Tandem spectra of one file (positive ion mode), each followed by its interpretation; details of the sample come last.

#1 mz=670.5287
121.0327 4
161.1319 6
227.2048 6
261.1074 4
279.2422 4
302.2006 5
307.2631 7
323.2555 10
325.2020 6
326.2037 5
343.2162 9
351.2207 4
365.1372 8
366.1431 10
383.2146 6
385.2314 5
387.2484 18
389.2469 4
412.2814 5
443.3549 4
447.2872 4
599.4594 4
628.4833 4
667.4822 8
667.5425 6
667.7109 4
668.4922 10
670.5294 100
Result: Losses from the precursor: C3H6 to 628.4833. By mass alone: 161.1319 C12H17+. No confident formula. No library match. tR 11.4 min.

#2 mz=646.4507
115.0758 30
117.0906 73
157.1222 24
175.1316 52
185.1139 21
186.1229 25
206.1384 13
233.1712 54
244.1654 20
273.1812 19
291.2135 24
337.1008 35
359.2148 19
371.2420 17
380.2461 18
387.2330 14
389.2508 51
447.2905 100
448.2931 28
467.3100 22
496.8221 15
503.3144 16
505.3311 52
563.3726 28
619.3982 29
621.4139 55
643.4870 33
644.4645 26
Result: By mass alone: 157.1222 C9H17O2+, 115.0758 C6H11O2+. No confident formula. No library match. tR 11.5 min.

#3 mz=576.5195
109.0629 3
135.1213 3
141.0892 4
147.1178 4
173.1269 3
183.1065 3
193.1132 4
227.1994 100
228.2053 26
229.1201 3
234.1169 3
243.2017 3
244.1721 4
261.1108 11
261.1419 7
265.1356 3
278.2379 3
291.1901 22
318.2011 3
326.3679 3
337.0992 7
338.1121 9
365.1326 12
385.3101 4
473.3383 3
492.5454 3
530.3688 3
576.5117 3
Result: C33H70NO6+; most likely C33H66O6 as [M+NH4]+. No structure assigned. Likely class: Fatty Acyls. tR 11.6 min.
Possible structures for C33H66O6 [M+NH4]+ (probability): 2-[2-[2-(2-tridecoxyethoxy)ethoxy]ethoxy]ethyl dodecanoate, CCCCCCCCCCCCCOCCOCCOCCOCCOC(=O)CCCCCCCCCCC (0.51) | something else (0.49)
Annotated peaks: m/z 576.5117 C33H70NO6+ (precursor) | m/z 227.1994 C14H27O2+

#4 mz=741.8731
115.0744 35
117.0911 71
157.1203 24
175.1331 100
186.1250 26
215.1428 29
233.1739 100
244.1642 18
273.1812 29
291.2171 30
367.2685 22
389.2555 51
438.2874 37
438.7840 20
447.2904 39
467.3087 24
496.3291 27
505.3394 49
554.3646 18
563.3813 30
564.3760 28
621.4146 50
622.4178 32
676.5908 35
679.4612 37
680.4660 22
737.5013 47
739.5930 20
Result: By mass alone: 117.0911 C6H13O2+. No confident formula. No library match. tR 11.6 min.

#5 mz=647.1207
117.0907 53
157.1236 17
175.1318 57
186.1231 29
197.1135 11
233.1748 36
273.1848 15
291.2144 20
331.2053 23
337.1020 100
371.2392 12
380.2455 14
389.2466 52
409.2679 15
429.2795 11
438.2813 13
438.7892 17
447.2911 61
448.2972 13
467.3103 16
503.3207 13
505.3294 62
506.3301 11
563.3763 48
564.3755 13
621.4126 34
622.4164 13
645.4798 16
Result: By mass alone: 117.0907 C6H13O2+. No confident formula. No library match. tR 11.6 min.

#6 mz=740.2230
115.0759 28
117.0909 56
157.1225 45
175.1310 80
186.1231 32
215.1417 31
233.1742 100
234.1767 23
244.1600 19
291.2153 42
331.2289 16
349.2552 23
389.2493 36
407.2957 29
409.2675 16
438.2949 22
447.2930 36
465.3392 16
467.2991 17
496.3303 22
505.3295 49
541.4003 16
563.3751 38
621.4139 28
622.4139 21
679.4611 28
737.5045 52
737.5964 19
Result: By mass alone: 157.1225 C9H17O2+, 117.0909 C6H13O2+, 115.0759 C6H11O2+. No confident formula. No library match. tR 11.6 min.

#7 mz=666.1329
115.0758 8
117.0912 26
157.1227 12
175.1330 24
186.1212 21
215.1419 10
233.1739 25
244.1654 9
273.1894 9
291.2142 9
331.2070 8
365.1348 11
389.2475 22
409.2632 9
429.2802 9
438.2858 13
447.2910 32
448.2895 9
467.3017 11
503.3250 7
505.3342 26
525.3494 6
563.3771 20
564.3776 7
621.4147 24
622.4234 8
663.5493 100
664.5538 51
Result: By mass alone: 157.1227 C9H17O2+, 117.0912 C6H13O2+, 115.0758 C6H11O2+. No confident formula. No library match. tR 12.0 min.

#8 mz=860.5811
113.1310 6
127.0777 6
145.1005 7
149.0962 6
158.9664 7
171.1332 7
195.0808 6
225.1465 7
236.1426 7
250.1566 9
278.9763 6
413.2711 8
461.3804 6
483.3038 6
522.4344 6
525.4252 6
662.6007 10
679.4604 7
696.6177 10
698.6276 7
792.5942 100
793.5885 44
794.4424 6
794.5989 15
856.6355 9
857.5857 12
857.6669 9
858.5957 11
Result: By mass alone: 149.0962 C10H13O+, 145.1005 C11H13+. No confident formula. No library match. tR 12.1 min.

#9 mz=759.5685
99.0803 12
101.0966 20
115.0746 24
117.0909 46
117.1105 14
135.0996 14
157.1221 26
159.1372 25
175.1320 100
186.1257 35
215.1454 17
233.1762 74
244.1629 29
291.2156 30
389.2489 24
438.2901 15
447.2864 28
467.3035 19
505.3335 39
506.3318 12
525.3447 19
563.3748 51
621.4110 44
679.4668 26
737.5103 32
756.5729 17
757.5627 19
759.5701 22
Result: Ion formula probably C42H81NO8P+. What was isolated is the M+1 isotope of that ion. tR 12.4 min.

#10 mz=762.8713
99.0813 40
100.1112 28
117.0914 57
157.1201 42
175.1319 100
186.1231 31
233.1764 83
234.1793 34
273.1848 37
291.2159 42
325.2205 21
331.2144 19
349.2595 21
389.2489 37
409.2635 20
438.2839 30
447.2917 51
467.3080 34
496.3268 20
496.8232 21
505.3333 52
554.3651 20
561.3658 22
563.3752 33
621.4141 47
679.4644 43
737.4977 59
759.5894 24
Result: By mass alone: 117.0914 C6H13O2+, 100.1112 C6H14N+. No confident formula. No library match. tR 12.7 min.

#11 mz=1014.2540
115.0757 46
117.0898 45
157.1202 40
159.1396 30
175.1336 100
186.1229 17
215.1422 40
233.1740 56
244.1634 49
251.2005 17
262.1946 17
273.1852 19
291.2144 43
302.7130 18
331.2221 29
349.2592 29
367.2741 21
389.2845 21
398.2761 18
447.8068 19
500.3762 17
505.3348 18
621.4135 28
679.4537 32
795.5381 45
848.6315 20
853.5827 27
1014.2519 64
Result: By mass alone: 115.0757 C6H11O2+. No confident formula. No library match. tR 12.7 min.

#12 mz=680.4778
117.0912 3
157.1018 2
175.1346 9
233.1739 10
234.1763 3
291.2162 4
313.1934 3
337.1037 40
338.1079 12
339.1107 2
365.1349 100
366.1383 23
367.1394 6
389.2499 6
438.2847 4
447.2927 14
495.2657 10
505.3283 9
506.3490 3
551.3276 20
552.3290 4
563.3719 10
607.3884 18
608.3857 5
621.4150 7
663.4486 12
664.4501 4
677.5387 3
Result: Ion formula probably C42H67NO4P+. This scan alone may not settle the call. tR 12.8 min.

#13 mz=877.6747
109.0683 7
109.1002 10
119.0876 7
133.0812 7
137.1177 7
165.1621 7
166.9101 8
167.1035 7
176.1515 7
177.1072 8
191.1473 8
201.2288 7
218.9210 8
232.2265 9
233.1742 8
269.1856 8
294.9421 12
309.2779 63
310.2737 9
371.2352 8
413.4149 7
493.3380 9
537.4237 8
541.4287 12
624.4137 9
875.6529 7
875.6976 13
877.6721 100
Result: By mass alone: 109.1002 C8H13+. No confident formula. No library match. tR 13.0 min.

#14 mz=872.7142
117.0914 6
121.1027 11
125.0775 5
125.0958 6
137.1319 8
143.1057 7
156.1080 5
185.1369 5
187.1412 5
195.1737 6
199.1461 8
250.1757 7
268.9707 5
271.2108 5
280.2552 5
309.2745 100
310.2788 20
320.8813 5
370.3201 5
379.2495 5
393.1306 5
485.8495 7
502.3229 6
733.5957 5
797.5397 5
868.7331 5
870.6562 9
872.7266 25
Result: By mass alone: 137.1319 C10H17+, 125.0958 C8H13O+, 117.0914 C6H13O2+. No confident formula. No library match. tR 13.0 min.

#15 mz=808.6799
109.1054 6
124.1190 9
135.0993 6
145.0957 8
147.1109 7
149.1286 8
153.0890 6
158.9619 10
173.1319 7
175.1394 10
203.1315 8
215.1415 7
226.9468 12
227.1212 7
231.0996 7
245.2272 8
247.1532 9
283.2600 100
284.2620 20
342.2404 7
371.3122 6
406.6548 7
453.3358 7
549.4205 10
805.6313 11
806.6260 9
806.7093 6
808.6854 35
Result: Ion formula probably C45H94NO10+. This scan alone may not settle the call. Some main peaks are unassigned, so the spectrum may be mixed. tR 13.1 min.

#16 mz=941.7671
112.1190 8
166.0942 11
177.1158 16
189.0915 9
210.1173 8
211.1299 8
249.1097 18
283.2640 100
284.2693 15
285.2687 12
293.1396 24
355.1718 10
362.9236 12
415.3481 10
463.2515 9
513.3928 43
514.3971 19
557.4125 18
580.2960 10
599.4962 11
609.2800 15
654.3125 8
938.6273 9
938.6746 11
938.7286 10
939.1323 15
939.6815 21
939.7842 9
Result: No confident formula. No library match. tR 13.1 min.

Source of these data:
Species: Homo sapiens
MS platform: maXis
Study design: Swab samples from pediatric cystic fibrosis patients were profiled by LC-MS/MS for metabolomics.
Clinical group: pediatric cystic fibrosis
Method: maXis LC-MS/MS
Title: Pediatric CF samples
Tags: Cystic fibrosis, pediatric
